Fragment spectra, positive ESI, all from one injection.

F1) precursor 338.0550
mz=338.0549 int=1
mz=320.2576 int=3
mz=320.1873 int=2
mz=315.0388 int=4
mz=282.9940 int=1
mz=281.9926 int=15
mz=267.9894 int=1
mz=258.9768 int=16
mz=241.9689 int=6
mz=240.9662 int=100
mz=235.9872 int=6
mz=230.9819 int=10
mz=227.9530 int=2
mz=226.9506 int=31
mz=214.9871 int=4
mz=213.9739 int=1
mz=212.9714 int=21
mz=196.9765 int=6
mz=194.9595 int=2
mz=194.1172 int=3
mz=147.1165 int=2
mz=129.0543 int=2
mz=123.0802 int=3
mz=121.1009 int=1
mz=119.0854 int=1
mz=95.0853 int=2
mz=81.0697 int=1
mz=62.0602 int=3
Reads as inorganic or metal-containing ion. Confidence 0.80. Observed at 5.1 min.

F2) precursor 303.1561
mz=303.1561 int=100 precursor
mz=286.1435 int=2
mz=285.1839 int=1
mz=285.1531 int=2
mz=285.0702 int=1
mz=260.1274 int=2
mz=259.1667 int=7 C15H24NaO2+ loss of CO2
mz=258.1484 int=3
mz=243.1379 int=2
mz=231.0648 int=3
mz=187.1114 int=2
mz=175.1117 int=1
mz=161.1324 int=1
mz=159.1165 int=5 C12H15+ loss of C4H9NaO4
mz=147.1164 int=1
mz=145.1009 int=5 C11H13+ loss of C5H11NaO4
mz=135.1169 int=1
mz=133.1008 int=2
mz=121.1012 int=1
mz=119.0853 int=2
mz=113.0595 int=59 C6H9O2+ loss of C10H15NaO2
mz=109.1009 int=1
mz=107.0852 int=1
mz=105.0698 int=2
mz=95.0854 int=2
mz=93.0698 int=1
mz=81.0698 int=2
mz=69.0334 int=2 C4H5O+
[M+Na]+ of C16H24O4, probably CC1CCCC=CC2CC(O)CC2C(O)C=CC(=O)O1. Confidence 0.70. Observed at 5.1 min.
Chance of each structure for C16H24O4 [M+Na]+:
- 70% CC1CCCC=CC2CC(O)CC2C(O)C=CC(=O)O1
- 7% CC1CCC2C(C)C(=O)OC34CC23C1CCC(C)(O)O4
- 23% none of these

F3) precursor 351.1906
mz=332.2278 int=4
mz=319.1643 int=18 C17H23N2O4+ loss of CH4O
mz=310.1833 int=10
mz=309.1801 int=100 C16H25N2O4+ loss of C2H2O
mz=291.1693 int=10 C16H23N2O3+ loss of C2H4O2
mz=273.1581 int=6
mz=252.0862 int=12 C12H14NO5+ loss of C6H13N
mz=234.0757 int=7 C12H12NO4+ loss of C6H15NO
mz=198.1123 int=7 C10H16NO3+ loss of C8H11NO2
mz=177.1270 int=5 C12H17O+ loss of C6H10N2O4
mz=175.1116 int=4
mz=162.0905 int=7 C10H12NO+ loss of C8H15NO4
mz=161.0958 int=5 C11H13O+ loss of C7H14N2O4
mz=159.1165 int=3
mz=154.0858 int=5 C8H12NO2+ loss of C10H15NO3
mz=145.1008 int=4
mz=135.1166 int=4
mz=133.1009 int=5 C10H13+
mz=121.0993 int=4
mz=119.0838 int=6
mz=109.0994 int=5
mz=107.0838 int=4
mz=105.0682 int=3
mz=99.0788 int=4
mz=95.0839 int=5
mz=93.0683 int=6
mz=81.0684 int=5
mz=71.0842 int=4
Tentative composition C18H27N2O5+. This ion alone may not settle the call. Confidence 0.69. Observed at 5.1 min.

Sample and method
Sample origin: Alternaria
Acquired on: Q Exactive
Study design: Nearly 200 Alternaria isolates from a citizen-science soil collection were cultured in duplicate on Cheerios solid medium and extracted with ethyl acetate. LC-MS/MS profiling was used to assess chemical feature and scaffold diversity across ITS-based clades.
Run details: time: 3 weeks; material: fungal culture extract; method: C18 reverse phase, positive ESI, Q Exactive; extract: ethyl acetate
Title: Chemical and Genetic Fungal Diversity
Tags: LCMS, ALTERNARIA
Repository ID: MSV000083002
